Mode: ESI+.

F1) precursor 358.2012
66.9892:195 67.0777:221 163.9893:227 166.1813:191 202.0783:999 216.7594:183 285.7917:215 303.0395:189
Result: Best ion formula, uncertain: C21H28NO4+. A better scan would help confirm this. Retention time: 269 s. Collision energy 23.

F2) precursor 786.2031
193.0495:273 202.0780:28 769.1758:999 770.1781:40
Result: Likely O=C1OCCOC(=O)c2ccc(cc2)C(=O)OCCOC(=O)c2ccc(cc2)C(=O)OCCOC(=O)c2ccc(cc2)C(=O)OCCOC(=O)c2ccc1cc2 (C40H32O16, [M+NH4]+). Estimated probability 0.72. Retention time: 269 s. Collision energy 23.
Structure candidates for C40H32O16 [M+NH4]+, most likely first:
  O=C1OCCOC(=O)c2ccc(cc2)C(=O)OCCOC(=O)c2ccc(cc2)C(=O)OCCOC(=O)c2ccc(cc2)C(=O)OCCOC(=O)c2ccc1cc2: 0.72
  none of these: 0.28
Fragment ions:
  m/z 193.0495 C10H9O4+
  m/z 769.1758 C40H33O16+ loss of NH3

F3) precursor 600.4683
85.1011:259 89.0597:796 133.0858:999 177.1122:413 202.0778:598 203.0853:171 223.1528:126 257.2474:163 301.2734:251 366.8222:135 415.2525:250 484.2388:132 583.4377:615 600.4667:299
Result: [M+NH4]+ of C30H62O10; probably Polidocanol, CCCCCCCCCCCCOCCOCCOCCOCCOCCOCCOCCOCCOCCO or a near isomer. Likely class: Organooxygen compounds. Estimated probability 0.77. Retention time: 271 s. Collision energy 23.
Structure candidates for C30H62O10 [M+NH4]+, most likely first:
  Polidocanol, CCCCCCCCCCCCOCCOCCOCCOCCOCCOCCOCCOCCOCCO: 0.77
  none of these: 0.23
Fragment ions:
  m/z 85.1011 C6H13+
  m/z 89.0597 C4H9O2+
  m/z 133.0858 C6H13O3+
  m/z 177.1122 C8H17O4+
  m/z 257.2474 C16H33O2+
  m/z 301.2734 C18H37O3+
  m/z 415.2525 C18H39O10+ loss of C12H27N
  m/z 600.4667 C30H66NO10+ (precursor)

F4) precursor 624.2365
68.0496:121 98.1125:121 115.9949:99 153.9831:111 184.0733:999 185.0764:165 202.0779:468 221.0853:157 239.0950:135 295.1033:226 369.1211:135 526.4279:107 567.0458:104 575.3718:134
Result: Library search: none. Formula candidates: C30H37F3N3O6S+ 0.18. Retention time: 271 s. Collision energy 23.

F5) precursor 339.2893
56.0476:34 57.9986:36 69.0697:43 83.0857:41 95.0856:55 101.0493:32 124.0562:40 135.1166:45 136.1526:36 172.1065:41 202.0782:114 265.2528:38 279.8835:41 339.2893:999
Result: Best ion formula, uncertain: C21H39O3+. Possibly formed in the source. Retention time: 271 s. Collision energy 23.

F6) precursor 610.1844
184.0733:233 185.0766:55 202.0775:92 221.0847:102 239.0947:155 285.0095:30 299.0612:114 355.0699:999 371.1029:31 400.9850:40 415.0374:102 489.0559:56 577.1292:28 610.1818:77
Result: Likely siloxane background ion. Estimated probability 0.95. Retention time: 271 s. Collision energy 23.

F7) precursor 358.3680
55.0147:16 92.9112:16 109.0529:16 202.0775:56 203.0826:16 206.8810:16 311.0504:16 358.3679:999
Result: Best ion formula, uncertain: C22H48NO2+. A better scan would help confirm this. The spectrum may be mixed. Retention time: 271 s. Collision energy 23.

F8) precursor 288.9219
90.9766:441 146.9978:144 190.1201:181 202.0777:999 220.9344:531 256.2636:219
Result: Likely inorganic or metal-containing ion. A better scan would help confirm this. Estimated probability 0.78. Retention time: 272 s. Collision energy 23.

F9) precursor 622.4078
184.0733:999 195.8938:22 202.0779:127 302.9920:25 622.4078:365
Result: Likely the lipid PC 23:1;O (C31H60NO9P, [M+H]+). Estimated probability 0.82. Retention time: 273 s. Collision energy 23.
Fragment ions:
  m/z 184.0733 C5H15NO4P+
  m/z 622.4078 C31H61NO9P+ (precursor)

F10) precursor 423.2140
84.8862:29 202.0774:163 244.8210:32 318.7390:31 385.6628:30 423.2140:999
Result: Best ion formula, uncertain: C24H32NaO5+. This ion alone may not settle the call. Estimated probability 0.82. Retention time: 274 s. Collision energy 23.
Fragment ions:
  m/z 202.0774 C16H10+•
  m/z 423.2140 C24H32NaO5+ (precursor)

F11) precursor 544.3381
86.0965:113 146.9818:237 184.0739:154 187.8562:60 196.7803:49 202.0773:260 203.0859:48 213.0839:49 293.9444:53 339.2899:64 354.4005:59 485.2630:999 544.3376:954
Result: Ion formula C28H51NO7P+; adduct and structure open. A better scan would help confirm this. Retention time: 274 s. Collision energy 23.

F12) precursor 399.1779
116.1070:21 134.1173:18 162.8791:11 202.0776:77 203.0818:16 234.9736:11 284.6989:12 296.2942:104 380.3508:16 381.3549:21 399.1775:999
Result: Best ion formula, uncertain: C21H28NaO6+. This ion alone may not settle the call. Retention time: 275 s. Collision energy 23.

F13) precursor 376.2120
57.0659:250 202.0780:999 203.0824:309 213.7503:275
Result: Best ion formula, uncertain: C21H30NO5+. A better scan would help confirm this. Estimated probability 0.80. Retention time: 275 s. Collision energy 23.
Fragment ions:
  m/z 202.0780 C16H10+•

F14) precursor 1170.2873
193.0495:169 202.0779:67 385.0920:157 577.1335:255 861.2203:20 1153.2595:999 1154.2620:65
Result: Tentatively O=C1OCCOC(=O)c2ccc(cc2)C(=O)OCCOC(=O)c2ccc(cc2)C(=O)OCCOC(=O)c2ccc(cc2)C(=O)OCCOC(=O)c2ccc(cc2)C(=O)OCCOC(=O)c2ccc(cc2)C(=O)OCCOC(=O)c2ccc1cc2 (C60H48O24, [M+NH4]+). Estimated probability 0.67. Retention time: 276 s. Collision energy 23.
Structure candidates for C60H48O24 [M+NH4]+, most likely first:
  O=C1OCCOC(=O)c2ccc(cc2)C(=O)OCCOC(=O)c2ccc(cc2)C(=O)OCCOC(=O)c2ccc(cc2)C(=O)OCCOC(=O)c2ccc(cc2)C(=O)OCCOC(=O)c2ccc(cc2)C(=O)OCCOC(=O)c2ccc1cc2: 0.67
  none of these: 0.33
Fragment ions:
  m/z 193.0495 C10H9O4+
  m/z 385.0920 C20H17O8+
  m/z 1153.2595 C60H49O24+ loss of NH3

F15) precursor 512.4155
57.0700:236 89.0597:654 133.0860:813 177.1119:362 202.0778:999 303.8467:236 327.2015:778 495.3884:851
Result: Ion C26H58NO8+, likely [M+NH4]+ of C26H54O8; structure open. Likely class: Organooxygen compounds. Estimated probability 0.92. Retention time: 276 s. Collision energy 23.
Structure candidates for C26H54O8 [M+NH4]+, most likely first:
  Dodecylheptaglycol, CCCCCCCCCCCCOCCOCCOCCOCCOCCOCCOCCO: 0.18
  CCCCCCCCCCC(C)OCCOCCOCCOCCOCCOCCOCCO (in silico): 0.07
  CCCCCCCC(CCCC)OCCOCCOCCOCCOCCOCCOCCO: 0.06
  none of these: 0.69
Fragment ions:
  m/z 57.0700 C4H9+
  m/z 89.0597 C4H9O2+
  m/z 133.0860 C6H13O3+
  m/z 177.1119 C8H17O4+
  m/z 327.2015 C14H31O8+ loss of C12H27N
  m/z 495.3884 C26H55O8+ loss of NH3

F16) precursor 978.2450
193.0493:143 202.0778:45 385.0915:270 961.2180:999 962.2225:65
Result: Likely O=C1OCCOC(=O)c2ccc(cc2)C(=O)OCCOC(=O)c2ccc(cc2)C(=O)OCCOC(=O)c2ccc(cc2)C(=O)OCCOC(=O)c2ccc(cc2)C(=O)OCCOC(=O)c2ccc1cc2 (C50H40O20, [M+NH4]+). Estimated probability 0.80. Retention time: 276 s. Collision energy 23.
Structure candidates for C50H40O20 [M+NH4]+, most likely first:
  O=C1OCCOC(=O)c2ccc(cc2)C(=O)OCCOC(=O)c2ccc(cc2)C(=O)OCCOC(=O)c2ccc(cc2)C(=O)OCCOC(=O)c2ccc(cc2)C(=O)OCCOC(=O)c2ccc1cc2: 0.80
  none of these: 0.20
Fragment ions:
  m/z 193.0493 C10H9O4+
  m/z 385.0915 C20H17O8+
  m/z 961.2180 C50H41O20+ loss of NH3

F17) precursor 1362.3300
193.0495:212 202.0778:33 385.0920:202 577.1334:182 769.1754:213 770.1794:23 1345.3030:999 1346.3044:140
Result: [M+NH4]+ of C70H56O28; a weak lead is O=C1OCCOC(=O)c2ccc(cc2)C(=O)OCCOC(=O)c2ccc(cc2)C(=O)OCCOC(=O)c2ccc(cc2)C(=O)OCCOC(=O)c2ccc(cc2)C(=O)OCCOC(=O)c2ccc(cc2)C(=O)OCCOC(=O)c2ccc(cc2)C(=O)OCCOC(=O)c2ccc1cc2 or something close to it. Estimated probability 0.51. Retention time: 278 s. Collision energy 23.
Structure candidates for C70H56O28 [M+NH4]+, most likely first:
  O=C1OCCOC(=O)c2ccc(cc2)C(=O)OCCOC(=O)c2ccc(cc2)C(=O)OCCOC(=O)c2ccc(cc2)C(=O)OCCOC(=O)c2ccc(cc2)C(=O)OCCOC(=O)c2ccc(cc2)C(=O)OCCOC(=O)c2ccc(cc2)C(=O)OCCOC(=O)c2ccc1cc2: 0.18
  none of these: 0.82
Fragment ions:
  m/z 193.0495 C10H9O4+
  m/z 385.0920 C20H17O8+
  m/z 1345.3030 C70H57O28+ loss of NH3

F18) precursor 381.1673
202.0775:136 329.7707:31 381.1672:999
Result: Best ion formula, uncertain: C21H26NaO5+. This ion alone may not settle the call. Estimated probability 0.80. Retention time: 278 s. Collision energy 23.
Fragment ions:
  m/z 202.0775 C16H10+•
  m/z 381.1672 C21H26NaO5+ (precursor)

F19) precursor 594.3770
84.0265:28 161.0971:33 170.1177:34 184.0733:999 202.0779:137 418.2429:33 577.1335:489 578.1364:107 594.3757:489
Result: A weak lead: PC 21:1;O, C29H56NO9P, [M+H]+. Estimated probability 0.63. The spectrum may be mixed. Retention time: 278 s. Collision energy 23.
Fragment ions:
  m/z 184.0733 C5H15NO4P+
  m/z 594.3757 C29H57NO9P+ (precursor)

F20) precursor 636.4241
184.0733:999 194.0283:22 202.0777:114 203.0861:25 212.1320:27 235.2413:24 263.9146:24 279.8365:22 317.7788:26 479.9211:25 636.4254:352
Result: Best ion formula, uncertain: C32H63NO9P+. Likely class: Glycerophospholipids. Estimated probability 0.55. Retention time: 278 s. Collision energy 23.
Fragment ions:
  m/z 184.0733 C5H15NO4P+
  m/z 636.4254 C32H63NO9P+ (precursor)

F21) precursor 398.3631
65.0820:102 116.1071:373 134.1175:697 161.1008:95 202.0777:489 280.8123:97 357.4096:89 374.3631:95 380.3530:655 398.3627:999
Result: A weak lead: FA 18:1 amide of diisopropanolamine, C24H47NO3, [M+H]+. Estimated probability 0.58. Retention time: 279 s. Collision energy 23.
Fragment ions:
  m/z 116.1071 C6H14NO+
  m/z 134.1175 C6H16NO2+
  m/z 380.3530 C24H46NO2+ loss of H2O
  m/z 398.3627 C24H48NO3+ (precursor)

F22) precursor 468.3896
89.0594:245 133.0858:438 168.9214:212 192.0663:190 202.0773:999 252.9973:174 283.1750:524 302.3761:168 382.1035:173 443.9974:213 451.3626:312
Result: Ion C24H54NO7+, likely [M+NH4]+ of C24H50O7; structure open. Retention time: 279 s. Collision energy 23.

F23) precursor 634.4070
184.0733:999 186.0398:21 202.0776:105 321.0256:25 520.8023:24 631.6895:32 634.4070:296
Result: Likely the lipid PS 26:0 (C32H62NO10P, [M+H-H2O]+). A better scan would help confirm this. Estimated probability 0.77. Retention time: 279 s. Collision energy 23.
Fragment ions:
  m/z 184.0733 C5H15NO4P+
  m/z 634.4070 C32H61NO9P+ (precursor)

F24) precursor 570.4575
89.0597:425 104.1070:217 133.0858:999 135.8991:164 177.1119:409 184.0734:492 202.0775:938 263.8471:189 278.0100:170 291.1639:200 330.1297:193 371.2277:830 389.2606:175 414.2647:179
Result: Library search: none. Formula: undetermined. Retention time: 279 s. Collision energy 23.

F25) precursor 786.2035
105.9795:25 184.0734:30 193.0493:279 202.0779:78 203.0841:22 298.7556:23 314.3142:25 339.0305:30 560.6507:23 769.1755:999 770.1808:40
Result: Tentatively O=C1OCCOC(=O)c2ccc(cc2)C(=O)OCCOC(=O)c2ccc(cc2)C(=O)OCCOC(=O)c2ccc(cc2)C(=O)OCCOC(=O)c2ccc1cc2 (C40H32O16, [M+NH4]+). A better scan would help confirm this. Estimated probability 0.67. Retention time: 280 s. Collision energy 23.
Structure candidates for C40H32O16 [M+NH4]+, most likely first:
  O=C1OCCOC(=O)c2ccc(cc2)C(=O)OCCOC(=O)c2ccc(cc2)C(=O)OCCOC(=O)c2ccc(cc2)C(=O)OCCOC(=O)c2ccc1cc2: 0.67
  none of these: 0.33
Fragment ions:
  m/z 193.0493 C10H9O4+
  m/z 769.1755 C40H33O16+ loss of NH3

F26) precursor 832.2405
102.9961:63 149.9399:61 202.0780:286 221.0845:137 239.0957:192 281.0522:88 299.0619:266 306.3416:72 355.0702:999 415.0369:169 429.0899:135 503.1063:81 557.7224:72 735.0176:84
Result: Likely siloxane background ion. Estimated probability 0.95. Retention time: 280 s. Collision energy 23.

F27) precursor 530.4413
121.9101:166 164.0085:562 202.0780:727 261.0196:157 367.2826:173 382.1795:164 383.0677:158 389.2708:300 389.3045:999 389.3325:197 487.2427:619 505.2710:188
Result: Best ion formula, uncertain: C30H60NO6+. A better scan would help confirm this. Much of the strong signal is not assigned to this ion. The spectrum may be mixed. Retention time: 280 s. Collision energy 23.

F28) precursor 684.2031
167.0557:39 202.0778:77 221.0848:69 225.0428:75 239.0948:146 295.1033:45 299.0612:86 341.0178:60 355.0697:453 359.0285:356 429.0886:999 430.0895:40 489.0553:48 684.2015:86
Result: Likely siloxane background ion. Estimated probability 0.95. Retention time: 281 s. Collision energy 23.

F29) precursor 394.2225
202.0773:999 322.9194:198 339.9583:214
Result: Best ion formula, uncertain: C21H32NO6+. A better scan would help confirm this. Estimated probability 0.82. Retention time: 281 s. Collision energy 23.
Structure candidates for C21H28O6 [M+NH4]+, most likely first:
  Bisphenol A bis(2,3-dihydroxypropyl) ether, CC(C)(c1ccc(OCC(O)CO)cc1)c1ccc(OCC(O)CO)cc1: 0.10
  none of these: 0.90
Fragment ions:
  m/z 202.0773 C16H10+•

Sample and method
Sample origin: Homo sapiens
Mass spectrometer: Thermo Orbitrap Exploris 240
Strain: HFF-hTERT fibroblasts
Material: cultured fibroblast cells
Time: 48 hours post infection
Treatment: HCMV infection (TB40/E-GFP)
Dataset: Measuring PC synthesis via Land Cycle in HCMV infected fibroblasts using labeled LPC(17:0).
